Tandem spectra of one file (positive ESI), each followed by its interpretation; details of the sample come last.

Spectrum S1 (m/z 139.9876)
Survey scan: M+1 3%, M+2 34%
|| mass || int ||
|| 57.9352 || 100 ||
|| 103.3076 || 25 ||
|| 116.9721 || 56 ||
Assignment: Likely inorganic or metal-containing ion. tR 1340 s. Collision energy 53.

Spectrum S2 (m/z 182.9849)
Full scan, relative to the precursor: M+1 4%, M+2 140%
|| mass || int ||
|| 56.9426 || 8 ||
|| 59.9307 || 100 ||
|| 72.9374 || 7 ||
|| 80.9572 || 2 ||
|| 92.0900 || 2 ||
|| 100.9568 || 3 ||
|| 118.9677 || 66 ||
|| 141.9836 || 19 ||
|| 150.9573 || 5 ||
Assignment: Likely inorganic or metal-containing ion. tR 1340 s. Collision energy 53.

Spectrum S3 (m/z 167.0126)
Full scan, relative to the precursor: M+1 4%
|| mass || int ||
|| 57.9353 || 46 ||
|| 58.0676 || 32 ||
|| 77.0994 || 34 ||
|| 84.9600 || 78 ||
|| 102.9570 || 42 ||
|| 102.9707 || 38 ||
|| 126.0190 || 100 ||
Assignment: Likely inorganic or metal-containing ion. tR 1340 s. Collision energy 53.

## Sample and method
Organism: Rattus norvegicus
Mass spectrometer: Thermo Q Exactive Orbitrap
Preparation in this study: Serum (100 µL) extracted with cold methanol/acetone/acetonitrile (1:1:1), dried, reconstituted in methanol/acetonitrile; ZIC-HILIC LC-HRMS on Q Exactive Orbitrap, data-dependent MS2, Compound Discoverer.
Treatment: fluoxetine
Dose: 15 mg/kg/day
Health: control (group housed)
Time: 3 weeks treatment
Material: serum
Data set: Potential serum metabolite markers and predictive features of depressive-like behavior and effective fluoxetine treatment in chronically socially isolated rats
